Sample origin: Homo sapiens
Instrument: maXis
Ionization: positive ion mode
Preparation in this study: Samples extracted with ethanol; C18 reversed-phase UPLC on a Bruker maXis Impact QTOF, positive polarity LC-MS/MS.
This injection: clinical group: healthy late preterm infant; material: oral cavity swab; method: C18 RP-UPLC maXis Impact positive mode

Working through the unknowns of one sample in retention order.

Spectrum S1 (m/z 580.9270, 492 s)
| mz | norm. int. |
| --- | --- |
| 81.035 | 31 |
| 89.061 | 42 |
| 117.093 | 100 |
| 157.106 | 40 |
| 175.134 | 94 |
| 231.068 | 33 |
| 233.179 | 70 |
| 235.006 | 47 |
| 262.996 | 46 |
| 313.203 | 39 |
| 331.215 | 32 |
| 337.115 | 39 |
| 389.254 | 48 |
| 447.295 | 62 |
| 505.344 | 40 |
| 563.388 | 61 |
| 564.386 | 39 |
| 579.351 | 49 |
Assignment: Fragments with one fitting formula: 117.093 C6H13O2+, 89.061 C4H9O2+. Possible markers: 89.061 (polyethylene glycol unit).

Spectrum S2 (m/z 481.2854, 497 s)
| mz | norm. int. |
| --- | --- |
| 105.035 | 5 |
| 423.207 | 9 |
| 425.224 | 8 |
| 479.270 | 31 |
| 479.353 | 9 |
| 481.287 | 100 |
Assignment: Ion C32H37N2O2+, likely [M+H]+ of C32H36N2O2; structure open.

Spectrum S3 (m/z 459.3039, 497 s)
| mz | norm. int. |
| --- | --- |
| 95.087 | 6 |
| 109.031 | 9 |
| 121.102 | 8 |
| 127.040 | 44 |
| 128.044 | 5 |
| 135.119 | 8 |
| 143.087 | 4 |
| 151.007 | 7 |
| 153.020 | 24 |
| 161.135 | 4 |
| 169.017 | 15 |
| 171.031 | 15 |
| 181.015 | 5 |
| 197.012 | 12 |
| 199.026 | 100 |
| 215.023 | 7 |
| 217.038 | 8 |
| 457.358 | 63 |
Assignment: Fragments with one fitting formula: 135.119 C10H15+, 121.102 C9H13+, 95.087 C7H11+.

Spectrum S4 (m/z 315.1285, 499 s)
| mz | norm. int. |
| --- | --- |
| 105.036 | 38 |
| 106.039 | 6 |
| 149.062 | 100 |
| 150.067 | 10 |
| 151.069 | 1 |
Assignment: Tentative formulas, best first: C16H19N4OS+, score 0.29.

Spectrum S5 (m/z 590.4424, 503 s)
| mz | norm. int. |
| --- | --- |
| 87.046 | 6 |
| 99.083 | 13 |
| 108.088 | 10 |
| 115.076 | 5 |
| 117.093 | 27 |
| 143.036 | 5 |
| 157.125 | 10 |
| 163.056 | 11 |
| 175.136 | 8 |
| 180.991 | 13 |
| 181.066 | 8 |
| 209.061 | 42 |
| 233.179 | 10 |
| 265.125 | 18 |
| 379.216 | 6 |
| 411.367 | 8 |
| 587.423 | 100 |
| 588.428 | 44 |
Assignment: Fragments with one fitting formula: 117.093 C6H13O2+, 87.046 C4H7O2+.

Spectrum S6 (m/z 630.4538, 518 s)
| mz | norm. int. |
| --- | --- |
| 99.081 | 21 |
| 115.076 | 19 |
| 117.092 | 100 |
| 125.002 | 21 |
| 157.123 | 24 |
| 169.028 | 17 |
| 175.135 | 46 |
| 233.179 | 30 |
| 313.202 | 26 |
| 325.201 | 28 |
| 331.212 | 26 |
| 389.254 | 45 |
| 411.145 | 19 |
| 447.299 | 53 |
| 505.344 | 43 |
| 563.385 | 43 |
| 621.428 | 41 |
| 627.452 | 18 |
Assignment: Tentative composition C32H65NNaO9+. Another ion of the same compound would help confirm this. Confidence 0.90.
Peak formulas, by exact mass: m/z 99.081 C6H11O+ | m/z 115.076 C6H11O2+ | m/z 117.092 C6H13O2+ | m/z 157.123 C9H17O2+ | m/z 505.344 C26H49O9+

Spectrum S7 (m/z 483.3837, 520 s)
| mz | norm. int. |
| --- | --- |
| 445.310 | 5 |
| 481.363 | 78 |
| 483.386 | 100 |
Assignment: Composition C30H52NaO3+; not identified further. A better scan would help confirm this.

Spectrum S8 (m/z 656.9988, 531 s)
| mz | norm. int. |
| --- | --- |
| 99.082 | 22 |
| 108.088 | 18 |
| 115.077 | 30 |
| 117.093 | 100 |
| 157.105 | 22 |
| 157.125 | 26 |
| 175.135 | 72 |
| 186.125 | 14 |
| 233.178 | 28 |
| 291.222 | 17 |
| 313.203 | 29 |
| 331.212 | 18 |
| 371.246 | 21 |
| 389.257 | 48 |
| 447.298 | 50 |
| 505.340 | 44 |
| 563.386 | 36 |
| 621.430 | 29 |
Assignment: Fragments with one fitting formula: 117.093 C6H13O2+.

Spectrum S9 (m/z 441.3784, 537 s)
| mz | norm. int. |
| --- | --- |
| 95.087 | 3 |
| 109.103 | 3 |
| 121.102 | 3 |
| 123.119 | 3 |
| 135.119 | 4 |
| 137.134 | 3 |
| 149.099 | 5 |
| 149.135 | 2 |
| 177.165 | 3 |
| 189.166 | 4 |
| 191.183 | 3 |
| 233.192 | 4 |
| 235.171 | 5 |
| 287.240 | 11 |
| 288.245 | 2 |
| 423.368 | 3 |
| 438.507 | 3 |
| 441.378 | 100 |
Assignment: [M+H]+ of C30H48O2, probably 11-oxo-alpha-amyrin, CC1CCC2(C)CCC3(C)C(=CC(=O)C4C5(C)CCC(O)C(C)(C)C5CCC43C)C2C1C. Confidence 0.72.
Ranked candidates for C30H48O2 [M+H]+: 72% 11-oxo-alpha-amyrin, CC1CCC2(C)CCC3(C)C(=CC(=O)C4C5(C)CCC(O)C(C)(C)C5CCC43C)C2C1C | 16% 11-oxo-beta-amyrin, CC1(C)CCC2(C)CCC3(C)C(=CC(=O)C4C5(C)CCC(O)C(C)(C)C5CCC43C)C2C1 | 12% not listed
Peak formulas, by exact mass: m/z 95.087 C7H11+ | m/z 109.103 C8H13+ | m/z 121.102 C9H13+ | m/z 123.119 C9H15+ | m/z 135.119 C10H15+ | m/z 137.134 C10H17+ | m/z 177.165 C13H21+ | m/z 189.166 C14H21+ | m/z 233.192 C16H25O+ | m/z 235.171 C15H23O2+ | m/z 287.240 C20H31O+ | m/z 441.378 C30H49O2+ precursor

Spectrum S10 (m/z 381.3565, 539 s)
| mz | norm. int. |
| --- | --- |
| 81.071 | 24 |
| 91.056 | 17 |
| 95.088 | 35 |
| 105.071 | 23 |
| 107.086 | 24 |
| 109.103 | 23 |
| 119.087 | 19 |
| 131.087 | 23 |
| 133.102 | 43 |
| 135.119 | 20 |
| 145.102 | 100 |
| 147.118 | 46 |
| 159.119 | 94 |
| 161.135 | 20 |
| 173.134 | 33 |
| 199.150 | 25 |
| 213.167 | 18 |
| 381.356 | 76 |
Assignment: Ion C28H45+, likely [M+H-2H2O]+ of C28H48O2; structure open. Confidence 0.72.
Peak formulas, by exact mass: m/z 81.071 C6H9+ | m/z 91.056 C7H7+ | m/z 95.088 C7H11+ | m/z 105.071 C8H9+ | m/z 107.086 C8H11+ | m/z 109.103 C8H13+ | m/z 119.087 C9H11+ | m/z 131.087 C10H11+ | m/z 133.102 C10H13+ | m/z 135.119 C10H15+ | m/z 145.102 C11H13+ | m/z 147.118 C11H15+ | m/z 173.134 C13H17+ | m/z 199.150 C15H19+ | m/z 381.356 C28H45+ precursor

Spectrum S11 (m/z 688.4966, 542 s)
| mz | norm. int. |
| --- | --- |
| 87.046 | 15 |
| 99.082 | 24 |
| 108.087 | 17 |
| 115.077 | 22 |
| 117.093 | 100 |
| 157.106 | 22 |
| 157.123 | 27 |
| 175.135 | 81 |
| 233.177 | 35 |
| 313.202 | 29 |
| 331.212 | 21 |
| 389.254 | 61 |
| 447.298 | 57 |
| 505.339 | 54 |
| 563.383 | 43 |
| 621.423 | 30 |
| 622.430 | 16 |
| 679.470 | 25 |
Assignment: Tentative composition C37H70NO10+.
Peak formulas, by exact mass: m/z 87.046 C4H7O2+ | m/z 99.082 C6H11O+ | m/z 115.077 C6H11O2+ | m/z 117.093 C6H13O2+ | m/z 157.123 C9H17O2+ | m/z 175.135 C9H19O3+ | m/z 233.177 C12H25O4+ | m/z 313.202 C17H29O5+ | m/z 331.212 C17H31O6+ | m/z 389.254 C20H37O7+ | m/z 447.298 C23H43O8+ | m/z 505.339 C26H49O9+ | m/z 563.383 C29H55O10+ | m/z 622.430 C35H60NO8+ (C2H10O2 lost)

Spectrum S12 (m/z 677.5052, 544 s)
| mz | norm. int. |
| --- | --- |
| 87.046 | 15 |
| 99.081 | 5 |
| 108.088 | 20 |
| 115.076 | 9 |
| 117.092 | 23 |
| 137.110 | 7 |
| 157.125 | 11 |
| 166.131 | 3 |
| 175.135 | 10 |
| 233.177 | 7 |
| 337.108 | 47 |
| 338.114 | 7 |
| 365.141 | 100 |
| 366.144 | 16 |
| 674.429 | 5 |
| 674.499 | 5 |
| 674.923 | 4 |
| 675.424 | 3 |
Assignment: Tentative composition C37H70N2NaO7+. A better scan would help confirm this.

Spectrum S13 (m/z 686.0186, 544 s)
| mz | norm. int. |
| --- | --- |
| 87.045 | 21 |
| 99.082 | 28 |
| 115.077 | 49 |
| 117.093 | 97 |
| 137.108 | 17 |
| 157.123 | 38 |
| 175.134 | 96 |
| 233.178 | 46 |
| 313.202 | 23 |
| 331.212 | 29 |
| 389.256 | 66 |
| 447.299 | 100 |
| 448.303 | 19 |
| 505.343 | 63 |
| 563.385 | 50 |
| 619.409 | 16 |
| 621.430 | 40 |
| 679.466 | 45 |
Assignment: Fragments with one fitting formula: 117.093 C6H13O2+, 99.082 C6H11O+, 87.045 C4H7O2+.

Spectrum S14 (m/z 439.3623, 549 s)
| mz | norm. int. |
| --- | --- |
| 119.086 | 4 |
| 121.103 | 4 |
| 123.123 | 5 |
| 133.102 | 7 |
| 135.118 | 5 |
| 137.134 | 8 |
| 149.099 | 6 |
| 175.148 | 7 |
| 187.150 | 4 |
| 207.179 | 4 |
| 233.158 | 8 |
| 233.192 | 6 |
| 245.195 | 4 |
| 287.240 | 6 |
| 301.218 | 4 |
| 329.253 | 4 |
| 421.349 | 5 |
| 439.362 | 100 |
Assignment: Ion C30H47O2+, likely [M+H]+ of C30H46O2; structure open. A better scan would help confirm this. Confidence 0.77.
Peak formulas, by exact mass: m/z 119.086 C9H11+ | m/z 121.103 C9H13+ | m/z 133.102 C10H13+ | m/z 135.118 C10H15+ | m/z 137.134 C10H17+ | m/z 175.148 C13H19+ | m/z 187.150 C14H19+ | m/z 233.192 C16H25O+ | m/z 287.240 C20H31O+ | m/z 301.218 C20H29O2+ | m/z 421.349 C30H45O+ (H2O lost) | m/z 439.362 C30H47O2+ precursor

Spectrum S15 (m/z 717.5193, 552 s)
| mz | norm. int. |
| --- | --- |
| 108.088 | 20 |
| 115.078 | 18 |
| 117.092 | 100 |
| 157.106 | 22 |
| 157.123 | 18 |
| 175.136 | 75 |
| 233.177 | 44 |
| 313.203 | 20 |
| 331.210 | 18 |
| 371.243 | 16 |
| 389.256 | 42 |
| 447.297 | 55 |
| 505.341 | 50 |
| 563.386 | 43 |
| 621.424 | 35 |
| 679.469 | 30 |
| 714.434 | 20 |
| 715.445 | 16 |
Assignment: Not annotated.
